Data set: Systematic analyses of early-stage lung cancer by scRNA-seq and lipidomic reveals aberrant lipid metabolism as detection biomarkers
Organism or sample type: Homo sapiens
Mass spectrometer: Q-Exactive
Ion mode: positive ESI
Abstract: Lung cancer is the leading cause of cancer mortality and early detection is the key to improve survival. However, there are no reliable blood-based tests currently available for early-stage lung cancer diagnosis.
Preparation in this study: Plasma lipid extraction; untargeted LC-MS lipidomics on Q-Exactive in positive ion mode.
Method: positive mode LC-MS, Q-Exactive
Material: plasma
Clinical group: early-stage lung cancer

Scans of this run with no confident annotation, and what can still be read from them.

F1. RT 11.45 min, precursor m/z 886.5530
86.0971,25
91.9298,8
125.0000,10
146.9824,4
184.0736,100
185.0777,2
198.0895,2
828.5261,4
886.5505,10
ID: Best ion formula, uncertain: C48H82NNaO10P+. Another ion of the same compound would help confirm this. (p = 0.60).
Annotated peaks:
146.9824 C2H5NaO4P+
86.0971 C5H12N+

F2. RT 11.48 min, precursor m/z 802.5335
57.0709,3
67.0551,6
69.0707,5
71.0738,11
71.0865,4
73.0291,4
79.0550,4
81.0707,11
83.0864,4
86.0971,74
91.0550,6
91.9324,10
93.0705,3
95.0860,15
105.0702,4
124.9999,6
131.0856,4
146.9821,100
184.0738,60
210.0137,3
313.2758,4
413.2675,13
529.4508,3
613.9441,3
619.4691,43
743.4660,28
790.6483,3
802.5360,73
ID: Likely the lipid PC 36:5 (C44H78NO8P, [M+Na]+). (p = 0.89).
Annotated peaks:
802.5360 C44H78NNaO8P+ precursor
743.4660 C41H69NaO8P+ (loss of C3H9N)
146.9821 C2H5NaO4P+
105.0702 C8H9+
95.0860 C7H11+
91.0550 C7H7+
86.0971 C5H12N+
83.0864 C6H11+
81.0707 C6H9+
79.0550 C6H7+
71.0865 C5H11+
69.0707 C5H9+
67.0551 C5H7+

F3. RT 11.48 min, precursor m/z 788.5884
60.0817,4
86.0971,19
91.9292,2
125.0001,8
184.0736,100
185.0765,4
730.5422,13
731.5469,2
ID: Best ion formula, uncertain: C42H83N3O8P+. (p = 0.67).
Annotated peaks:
730.5422 C40H77NO8P+ (loss of C2H6N2)
86.0971 C5H12N+

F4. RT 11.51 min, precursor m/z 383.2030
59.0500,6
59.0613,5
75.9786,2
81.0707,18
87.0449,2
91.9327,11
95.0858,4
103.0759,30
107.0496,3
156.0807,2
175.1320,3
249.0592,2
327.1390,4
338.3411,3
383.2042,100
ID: [M+Na]+ of C18H32O7; best candidate, uncertain: Tributyl citrate, CCCCOC(=O)CC(O)(CC(=O)OCCCC)C(=O)OCCCC. A better scan would help confirm this. (p = 0.68).
Ranked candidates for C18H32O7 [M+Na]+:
0.68 Tributyl citrate, CCCCOC(=O)CC(O)(CC(=O)OCCCC)C(=O)OCCCC
0.32 none of these
Annotated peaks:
383.2042 C18H32NaO7+ precursor
107.0496 C7H7O+
103.0759 C5H11O2+
95.0858 C7H11+
87.0449 C4H7O2+
81.0707 C6H9+
59.0500 C3H7O+

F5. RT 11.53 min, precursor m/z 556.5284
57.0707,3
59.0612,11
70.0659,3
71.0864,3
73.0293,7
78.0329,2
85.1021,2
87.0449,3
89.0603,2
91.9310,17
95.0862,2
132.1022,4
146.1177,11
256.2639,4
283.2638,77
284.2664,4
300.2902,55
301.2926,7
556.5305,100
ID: Best ion formula, uncertain: C34H70NO4+. (p = 0.88).
Annotated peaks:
556.5305 C34H70NO4+ precursor
300.2902 C18H38NO2+
283.2638 C18H35O2+
256.2639 C16H34NO+
146.1177 C7H16NO2+
132.1022 C6H14NO2+
73.0293 C3H5O2+
71.0864 C5H11+
70.0659 C4H8N+

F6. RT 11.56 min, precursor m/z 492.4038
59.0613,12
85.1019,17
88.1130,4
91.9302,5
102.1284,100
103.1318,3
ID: Best ion formula, uncertain: C30H54NO4+. (p = 0.81).
Annotated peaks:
85.1019 C6H13+

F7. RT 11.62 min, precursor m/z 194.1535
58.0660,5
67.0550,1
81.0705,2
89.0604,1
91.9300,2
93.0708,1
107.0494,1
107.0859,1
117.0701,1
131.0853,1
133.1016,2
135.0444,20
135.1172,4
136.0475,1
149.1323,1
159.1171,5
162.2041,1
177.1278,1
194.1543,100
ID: Ion C12H20NO+, likely [M+H]+ of C12H19NO; structure open.

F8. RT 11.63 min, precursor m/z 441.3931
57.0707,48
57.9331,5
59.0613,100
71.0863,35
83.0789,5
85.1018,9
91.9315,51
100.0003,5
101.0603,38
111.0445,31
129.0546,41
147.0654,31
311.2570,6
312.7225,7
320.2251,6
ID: Ion C27H53O4+, likely [M+H]+ of C27H52O4; structure open. Likely class: Fatty Acyls. (p = 0.88).
Ranked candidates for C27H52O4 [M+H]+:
0.14 CCCCCCCCCCCCCOC(=O)CCCCC(=O)OCCCCCCCC (in silico)
0.86 none of these
Annotated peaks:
147.0654 C6H11O4+
129.0546 C6H9O3+
111.0445 C6H7O2+
101.0603 C5H9O2+
85.1018 C6H13+
71.0863 C5H11+
57.0707 C4H9+

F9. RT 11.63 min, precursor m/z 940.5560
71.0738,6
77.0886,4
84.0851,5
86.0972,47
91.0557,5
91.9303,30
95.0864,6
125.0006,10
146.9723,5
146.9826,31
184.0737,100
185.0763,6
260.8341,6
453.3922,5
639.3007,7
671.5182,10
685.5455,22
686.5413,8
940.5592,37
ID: Small ions: 95.0864 C7H11+, 86.0972 C5H12N+. Formula: undetermined. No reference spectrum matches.

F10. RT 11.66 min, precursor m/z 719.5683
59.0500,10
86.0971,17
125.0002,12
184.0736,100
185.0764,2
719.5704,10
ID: Ion C39H80N2O7P+, likely [M+H]+ of C39H79N2O7P; structure open. (p = 0.86).
Annotated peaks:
719.5704 C39H80N2O7P+ precursor
125.0002 C2H6O4P+
86.0971 C5H12N+
59.0500 C3H7O+

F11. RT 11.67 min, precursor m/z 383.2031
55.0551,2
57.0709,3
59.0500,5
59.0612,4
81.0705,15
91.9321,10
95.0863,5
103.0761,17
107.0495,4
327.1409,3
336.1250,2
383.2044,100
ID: Likely Tributyl citrate, CCCCOC(=O)CC(O)(CC(=O)OCCCC)C(=O)OCCCC (C18H32O7, [M+Na]+). A better scan would help confirm this. (p = 0.71).
Ranked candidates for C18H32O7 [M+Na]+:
0.71 Tributyl citrate, CCCCOC(=O)CC(O)(CC(=O)OCCCC)C(=O)OCCCC
0.29 none of these
Annotated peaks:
383.2044 C18H32NaO7+ precursor
327.1409 C14H24NaO7+ (loss of C4H8)
107.0495 C7H7O+
103.0761 C5H11O2+ from *C(=O)OCCCC
95.0863 C7H11+
81.0705 C6H9+
59.0500 C3H7O+
57.0709 C4H9+ from *CCCC
55.0551 C4H7+

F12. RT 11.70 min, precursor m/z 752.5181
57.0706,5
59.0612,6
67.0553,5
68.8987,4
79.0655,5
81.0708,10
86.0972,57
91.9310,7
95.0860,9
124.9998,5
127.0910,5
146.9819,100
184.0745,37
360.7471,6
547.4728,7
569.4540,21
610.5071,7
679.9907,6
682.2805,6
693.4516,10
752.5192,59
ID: Ion C40H76NNaO8P+, likely [M+Na]+ of C40H76NO8P; structure open. Likely class: Glycerophospholipids. (p = 0.88).
Annotated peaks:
752.5192 C40H76NNaO8P+ precursor
693.4516 C37H67NaO8P+ (loss of C3H9N)
146.9819 C2H5NaO4P+
95.0860 C7H11+
86.0972 C5H12N+
81.0708 C6H9+
67.0553 C5H7+
57.0706 C4H9+

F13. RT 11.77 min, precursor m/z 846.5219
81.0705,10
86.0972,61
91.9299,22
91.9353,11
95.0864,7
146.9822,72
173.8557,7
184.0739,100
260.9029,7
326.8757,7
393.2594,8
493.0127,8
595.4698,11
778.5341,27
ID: Small ions: 95.0864 C7H11+, 86.0972 C5H12N+, 81.0705 C6H9+. Formula: undetermined. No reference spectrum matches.

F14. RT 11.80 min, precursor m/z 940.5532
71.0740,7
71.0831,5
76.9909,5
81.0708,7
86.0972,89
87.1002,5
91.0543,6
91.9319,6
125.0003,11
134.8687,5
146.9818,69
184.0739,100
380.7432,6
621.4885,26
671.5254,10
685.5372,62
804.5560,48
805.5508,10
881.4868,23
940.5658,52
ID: Precursor loses C3H9N to 881.4868. Small ions: 91.0543 C7H7+, 86.0972 C5H12N+, 81.0708 C6H9+. Formula: undetermined. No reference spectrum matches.

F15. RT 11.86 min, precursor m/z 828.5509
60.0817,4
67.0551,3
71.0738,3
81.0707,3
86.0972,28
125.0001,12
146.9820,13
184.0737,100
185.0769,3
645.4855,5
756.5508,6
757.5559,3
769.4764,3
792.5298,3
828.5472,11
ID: Best ion formula, uncertain: C46H80NNaO8P+. Likely class: Glycerophospholipids. (p = 0.85).
Annotated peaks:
828.5472 C46H80NNaO8P+ precursor
146.9820 C2H5NaO4P+
86.0972 C5H12N+

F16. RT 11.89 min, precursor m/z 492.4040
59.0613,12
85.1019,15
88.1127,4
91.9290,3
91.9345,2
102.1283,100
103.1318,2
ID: Best ion formula, uncertain: C30H54NO4+. (p = 0.81).
Annotated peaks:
85.1019 C6H13+

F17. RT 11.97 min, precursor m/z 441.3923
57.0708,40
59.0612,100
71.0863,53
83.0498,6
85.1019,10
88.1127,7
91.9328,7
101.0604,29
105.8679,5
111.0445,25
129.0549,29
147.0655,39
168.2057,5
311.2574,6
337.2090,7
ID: Ion C27H53O4+, likely [M+H]+ of C27H52O4; structure open. Likely class: Fatty Acyls. (p = 0.90).
Ranked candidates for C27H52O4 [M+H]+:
0.14 CCCCCCCCCCCCCOC(=O)CCCCC(=O)OCCCCCCCC (in silico)
0.86 none of these
Annotated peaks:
311.2574 C19H35O3+ (loss of C8H18O)
147.0655 C6H11O4+
129.0549 C6H9O3+
111.0445 C6H7O2+
101.0604 C5H9O2+
85.1019 C6H13+
83.0498 C5H7O+
71.0863 C5H11+
57.0708 C4H9+

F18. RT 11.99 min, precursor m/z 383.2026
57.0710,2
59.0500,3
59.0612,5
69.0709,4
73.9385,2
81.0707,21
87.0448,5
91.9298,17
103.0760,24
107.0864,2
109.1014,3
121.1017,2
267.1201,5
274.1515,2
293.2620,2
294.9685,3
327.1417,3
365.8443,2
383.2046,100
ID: Precursor loses C4H8 to 327.1417. Small ions: 121.1017 C9H13+, 109.1014 C8H13+, 107.0864 C8H11+, 87.0448 C4H7O2+, 81.0707 C6H9+, 69.0709 C5H9+, 59.0612 C2H7N2+, 59.0500 C3H7O+, 57.0710 C4H9+. Formula: undetermined. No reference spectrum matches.

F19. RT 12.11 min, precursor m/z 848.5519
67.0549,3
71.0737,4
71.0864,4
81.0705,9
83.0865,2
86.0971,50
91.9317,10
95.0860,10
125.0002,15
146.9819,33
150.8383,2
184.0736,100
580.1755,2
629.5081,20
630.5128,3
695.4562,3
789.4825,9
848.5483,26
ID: Small ions: 95.0860 C7H11+, 86.0971 C5H12N+, 81.0705 C6H9+. Formula: undetermined. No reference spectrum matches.
